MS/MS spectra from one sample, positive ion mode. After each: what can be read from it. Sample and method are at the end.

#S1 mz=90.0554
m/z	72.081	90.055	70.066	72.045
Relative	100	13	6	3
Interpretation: Composition C3H8NO2+; not identified further. Some main peaks are unassigned, so the spectrum may be mixed. RT 8.5 min.

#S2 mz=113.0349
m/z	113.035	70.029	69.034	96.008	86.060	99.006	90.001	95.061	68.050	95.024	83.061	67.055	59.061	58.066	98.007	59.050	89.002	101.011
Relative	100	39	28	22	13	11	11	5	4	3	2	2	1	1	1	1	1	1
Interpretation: Tentatively Uracil, O=c1cc[nH]c(=O)[nH]1 (C4H4N2O2, [M+H]+). RT 8.5 min.

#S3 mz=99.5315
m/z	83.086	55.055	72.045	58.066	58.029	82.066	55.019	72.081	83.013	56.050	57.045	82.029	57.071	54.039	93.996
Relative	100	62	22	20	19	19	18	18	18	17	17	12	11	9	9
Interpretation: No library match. Formula: undetermined. RT 8.5 min.

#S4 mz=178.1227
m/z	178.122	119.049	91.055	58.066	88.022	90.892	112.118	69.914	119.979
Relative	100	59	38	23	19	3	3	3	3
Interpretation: Tentatively trimethyl(phenacyl)azanium, C[N+](C)(C)CC(=O)c1ccccc1 (C11H16NO, [M]+). Confidence 0.51. RT 8.5 min.
Possible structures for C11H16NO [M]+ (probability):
- trimethyl(phenacyl)azanium, C[N+](C)(C)CC(=O)c1ccccc1 51%
- not listed 49%
Assigned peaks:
- m/z 58.066 C3H8N+ loss of C8H8O
- m/z 91.055 C7H7+ loss of C4H9NO
- m/z 119.049 C8H7O+ loss of C3H9N
- m/z 178.122 C11H16NO+ precursor

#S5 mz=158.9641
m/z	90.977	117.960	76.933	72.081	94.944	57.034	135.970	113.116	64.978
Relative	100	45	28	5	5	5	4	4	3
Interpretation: Reads as inorganic or metal-containing ion. Confidence 0.80. RT 8.5 min.

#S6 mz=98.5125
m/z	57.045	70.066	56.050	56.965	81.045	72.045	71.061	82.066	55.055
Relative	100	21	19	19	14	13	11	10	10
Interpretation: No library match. Formula: undetermined. RT 8.5 min.

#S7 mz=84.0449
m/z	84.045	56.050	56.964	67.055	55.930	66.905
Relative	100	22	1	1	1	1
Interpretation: C4H6NO+; most likely C4H5NO as [M+H]+. No structure assigned. Confidence 0.79. RT 8.5 min.
Assigned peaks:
- m/z 56.050 C3H6N+ loss of CO
- m/z 84.045 C4H6NO+ precursor

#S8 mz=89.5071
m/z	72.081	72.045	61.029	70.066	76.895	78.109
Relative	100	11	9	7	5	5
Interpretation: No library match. Formula: undetermined. RT 8.6 min.

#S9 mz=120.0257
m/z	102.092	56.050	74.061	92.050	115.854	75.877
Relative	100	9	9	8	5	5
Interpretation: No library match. Formula: undetermined. RT 8.6 min.

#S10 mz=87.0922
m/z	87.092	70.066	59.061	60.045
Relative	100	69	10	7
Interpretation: Tentatively Piperazine, C1CNCCN1 (C4H10N2, [M+H]+). Confidence 0.69. RT 8.6 min.
Possible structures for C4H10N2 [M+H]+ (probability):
- Piperazine, C1CNCCN1 69%
- pyrrolidin-3-amine, NC1CCNC1 4%
- not listed 27%
Assigned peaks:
- m/z 59.061 C2H7N2+ loss of C2H4
- m/z 70.066 C4H8N+ loss of NH3
- m/z 87.092 C4H11N2+ precursor

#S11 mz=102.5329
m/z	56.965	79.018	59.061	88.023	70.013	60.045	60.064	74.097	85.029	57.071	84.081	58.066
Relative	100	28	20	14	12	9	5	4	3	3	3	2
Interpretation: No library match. Formula: undetermined. RT 8.6 min.

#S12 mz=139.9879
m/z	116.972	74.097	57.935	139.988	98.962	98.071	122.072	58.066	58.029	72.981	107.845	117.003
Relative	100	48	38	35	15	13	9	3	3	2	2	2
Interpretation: Reads as nickel adduct ion (NiC4H6N2+). Confidence 0.60. RT 8.7 min.

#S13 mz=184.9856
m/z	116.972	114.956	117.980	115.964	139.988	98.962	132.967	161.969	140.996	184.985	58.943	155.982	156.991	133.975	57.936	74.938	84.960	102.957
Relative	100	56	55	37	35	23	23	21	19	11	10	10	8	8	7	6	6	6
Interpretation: Reads as inorganic or metal-containing ion. Confidence 0.80. RT 8.7 min.

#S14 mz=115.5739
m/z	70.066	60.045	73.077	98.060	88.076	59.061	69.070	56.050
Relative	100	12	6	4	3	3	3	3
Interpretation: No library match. Formula: undetermined. RT 8.7 min.

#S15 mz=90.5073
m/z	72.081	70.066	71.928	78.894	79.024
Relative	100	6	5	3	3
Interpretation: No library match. Formula: undetermined. RT 8.7 min.

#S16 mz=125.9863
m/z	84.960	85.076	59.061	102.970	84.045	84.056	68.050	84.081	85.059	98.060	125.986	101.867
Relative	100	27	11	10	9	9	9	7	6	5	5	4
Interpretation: Reads as inorganic or metal-containing ion. A better scan would help confirm this. Confidence 0.71. RT 8.7 min.

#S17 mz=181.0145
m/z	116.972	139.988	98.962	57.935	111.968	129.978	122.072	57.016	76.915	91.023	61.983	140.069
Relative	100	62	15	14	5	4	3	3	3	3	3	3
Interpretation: Reads as inorganic or metal-containing ion. Confidence 0.80. RT 8.7 min.

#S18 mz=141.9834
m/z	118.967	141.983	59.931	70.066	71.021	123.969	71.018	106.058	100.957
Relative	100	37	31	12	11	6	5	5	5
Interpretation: Reads as inorganic or metal-containing ion. A better scan would help confirm this. Confidence 0.78. RT 8.7 min.

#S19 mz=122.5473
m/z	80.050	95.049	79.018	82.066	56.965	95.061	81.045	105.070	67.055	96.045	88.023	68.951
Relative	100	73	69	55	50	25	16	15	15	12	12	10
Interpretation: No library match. Formula: undetermined. RT 8.8 min.

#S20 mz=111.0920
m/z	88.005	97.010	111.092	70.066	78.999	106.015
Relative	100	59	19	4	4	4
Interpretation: Composition C6H11N2+; not identified further. A better scan would help confirm this. Some main peaks are unassigned, so the spectrum may be mixed. RT 8.8 min.

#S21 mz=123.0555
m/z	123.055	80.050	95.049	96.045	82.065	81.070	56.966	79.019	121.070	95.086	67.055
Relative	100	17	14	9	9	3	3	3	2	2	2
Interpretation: [M+H]+ of C6H6N2O; a weak lead is Nicotinamide, NC(=O)c1cccnc1 or something close to it. RT 8.8 min.

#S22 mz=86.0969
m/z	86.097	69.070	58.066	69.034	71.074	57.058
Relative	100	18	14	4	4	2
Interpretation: C5H12N+; most likely C5H11N as [M+H]+. No structure assigned. Confidence 0.89. RT 8.8 min.
Possible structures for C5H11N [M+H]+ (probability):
- Piperidine, C1CCNCC1 20%
- 3-methylbutan-1-imine, CC(C)CC=N 10%
- 2-methylbutan-1-imine, CCC(C)C=N 4%
- not listed 66%
Assigned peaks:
- m/z 58.066 C3H8N+ loss of C2H4
- m/z 69.070 C5H9+ loss of NH3
- m/z 86.097 C5H12N+ precursor

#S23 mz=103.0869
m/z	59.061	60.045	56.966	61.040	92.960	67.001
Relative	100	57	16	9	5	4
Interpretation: C4H11N2O+; most likely C4H10N2O as [M+H]+. No structure assigned. Confidence 0.84. RT 8.9 min.
Possible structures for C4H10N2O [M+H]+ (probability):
- 2,5-dimethyl-1,3,4-oxadiazolidine, CC1NNC(C)O1 7%
- N',N'-dimethylacetohydrazide, CC(=O)NN(C)C 4%
- not listed 89%
Assigned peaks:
- m/z 59.061 C2H7N2+ loss of C2H4O
- m/z 60.045 C2H6NO+ loss of C2H5N

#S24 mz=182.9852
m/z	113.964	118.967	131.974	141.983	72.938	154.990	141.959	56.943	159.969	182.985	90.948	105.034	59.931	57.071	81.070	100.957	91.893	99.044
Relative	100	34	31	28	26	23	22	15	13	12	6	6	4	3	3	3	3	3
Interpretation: Reads as inorganic or metal-containing ion. Confidence 0.80. RT 8.9 min.

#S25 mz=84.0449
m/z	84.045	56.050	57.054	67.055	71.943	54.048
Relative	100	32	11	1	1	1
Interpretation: Best ion formula, uncertain: C4H6NO+. A better scan would help confirm this. Confidence 0.81. RT 8.9 min.
Assigned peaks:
- m/z 56.050 C3H6N+ loss of CO
- m/z 84.045 C4H6NO+ precursor

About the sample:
MS platform: Q Exactive Plus
Method: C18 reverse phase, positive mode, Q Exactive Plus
Run type: pooled QC
Study: Universtiy of Oklahoma USA soils 2019
